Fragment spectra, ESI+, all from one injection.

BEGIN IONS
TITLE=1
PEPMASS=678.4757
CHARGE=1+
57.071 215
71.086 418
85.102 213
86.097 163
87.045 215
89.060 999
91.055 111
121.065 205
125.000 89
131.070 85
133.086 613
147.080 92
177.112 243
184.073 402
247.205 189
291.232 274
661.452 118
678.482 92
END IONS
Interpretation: Precursor loses NH3 to 661.452. Ranked ion formulas (unconfirmed): C35H68NO11+ (score 0.71, explains 97%). Assuming C35H68NO11+: fragments: 661.452 C35H65O11+, 291.232 C19H31O2+, 247.205 C17H27O+, 177.112 C8H17O4+, 147.080 C10H11O+, 133.086 C6H13O3+, 131.070 C6H11O3+, 121.065 C8H9O+, 91.055 C7H7+, 89.060 C4H9O2+, 87.045 C4H7O2+, 85.102 C6H13+, 71.086 C5H11+, 57.071 C4H9+. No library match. It comes off at 181 s.

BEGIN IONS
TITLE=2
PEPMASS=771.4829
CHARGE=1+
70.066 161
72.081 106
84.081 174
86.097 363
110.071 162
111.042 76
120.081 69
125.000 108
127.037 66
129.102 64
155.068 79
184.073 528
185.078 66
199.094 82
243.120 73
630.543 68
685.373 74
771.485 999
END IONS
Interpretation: Fragments with one fitting formula: 120.081 C8H10N+, 110.071 C5H8N3+, 86.097 C5H12N+, 84.081 C5H10N+, 72.081 C4H10N+, 70.066 C4H8N+. Possible markers: 110.071 (histidine immonium), 84.081 (lysine or pipecolate immonium), 70.066 (proline immonium). No confident formula. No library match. It comes off at 181 s.

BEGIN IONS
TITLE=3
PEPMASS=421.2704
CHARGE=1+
55.055 50 C4H7+
57.034 36
57.071 276 C4H9+
67.055 102 C5H7+
69.071 62 C5H9+
71.086 197 C5H11+
81.070 146 C6H9+
83.086 82 C6H11+
85.102 103 C6H13+
95.086 192 C7H11+
97.102 92 C7H13+
98.985 510 H4O4P+
109.101 91 C8H13+
111.117 34
123.117 49 C9H15+
155.010 999 C3H8O5P+
183.042 39
267.268 80 C18H35O+ (loss of C3H7O5P)
END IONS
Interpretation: Best ion formula, uncertain: C21H42O6P+. Class: Glycerophospholipids. It comes off at 191 s.
Chance of each structure for C21H41O6P [M+H]+: CPA(18:0/0:0), CCCCCCCCCCCCCCCCCC(=O)OCC1COP(=O)(O)O1: 41%; none of these: 59%

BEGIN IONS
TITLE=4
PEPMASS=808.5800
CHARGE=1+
57.071 102 C4H9+
60.082 59 C3H10N+
67.055 167 C5H7+
69.070 61 C5H9+
71.074 129
71.086 73 C5H11+
79.055 58 C6H7+
81.070 163 C6H9+
86.097 737 C5H12N+
95.086 152 C7H11+
109.101 64 C8H13+
125.000 224
146.982 472 C2H5NaO4P+
184.073 999
623.506 88
625.516 226
749.507 215 C41H75NaO8P+ (loss of C3H9N)
808.581 257 C44H84NNaO8P+ precursor
END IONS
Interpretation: Best ion formula, uncertain: C44H84NNaO8P+. It comes off at 192 s.

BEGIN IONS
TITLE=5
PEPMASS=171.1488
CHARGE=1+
55.055 158 C4H7+ (loss of C5H12N2O)
69.070 36
72.045 499 C3H6NO+ (loss of C6H13N)
72.081 150 C4H10N+ (loss of C5H9NO)
83.086 124 C6H11+ (loss of C3H8N2O)
84.045 999 C4H6NO+ (loss of C5H13N)
86.097 27
89.071 478 C3H9N2O+ (loss of C6H10)
100.112 699 C6H14N+ (loss of C3H5NO)
113.108 22
128.143 21
130.050 879
130.087 29
135.080 21
142.146 20
171.149 617 C9H19N2O+ precursor
END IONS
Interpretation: Ion C9H19N2O+, likely [M+H]+ of C9H18N2O; structure open. It comes off at 200 s.

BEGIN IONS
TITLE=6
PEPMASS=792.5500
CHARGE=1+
55.055 122 C4H7+
57.071 285 C4H9+
67.055 308 C5H7+
69.070 152 C5H9+
71.086 181 C5H11+
79.055 195 C6H7+
81.070 280 C6H9+
85.102 98 C6H13+
86.097 327 C5H12N+
91.055 301 C7H7+
93.070 152 C7H9+
95.086 237 C7H11+
105.070 127 C8H9+
109.101 103 C8H13+
125.000 163 C2H6O4P+
184.073 864 C5H15NO4P+
607.558 194
651.534 999
END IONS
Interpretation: Best ion formula, uncertain: C45H79NO8P+. It comes off at 214 s.

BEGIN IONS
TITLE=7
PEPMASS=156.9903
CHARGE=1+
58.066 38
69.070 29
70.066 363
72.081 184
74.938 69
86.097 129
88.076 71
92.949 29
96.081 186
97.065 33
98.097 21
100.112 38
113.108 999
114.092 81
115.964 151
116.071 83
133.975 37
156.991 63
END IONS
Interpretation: No confident formula. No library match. It comes off at 217 s.

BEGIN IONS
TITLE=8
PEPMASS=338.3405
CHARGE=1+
55.055 217 C4H7+
57.071 266 C4H9+
67.055 129 C5H7+
69.071 456 C5H9+
71.086 187 C5H11+
81.070 224 C6H9+
83.086 349 C6H11+
93.070 91 C7H9+
95.086 230 C7H11+
97.102 256 C7H13+
100.076 89 C5H10NO+
109.101 104 C8H13+
111.117 114 C8H15+
121.101 96 C9H13+
135.117 125 C10H15+
303.304 118 C22H39+ (loss of H2O + NH3)
321.315 253 C22H41O+ (loss of NH3)
338.341 999 C22H44NO+ precursor
END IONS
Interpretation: Ion C22H44NO+, likely [M+H]+ of C22H43NO; structure open. Class: Fatty Acyls. It comes off at 225 s.

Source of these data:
Sample origin: Golden Syrian hamster
Instrument: Q Exactive Plus
This injection: treatment: antibiotics; health: infected with Leishmania donovani; method: C8 column, positive mode, Q Exactive Plus; material: gut
Title: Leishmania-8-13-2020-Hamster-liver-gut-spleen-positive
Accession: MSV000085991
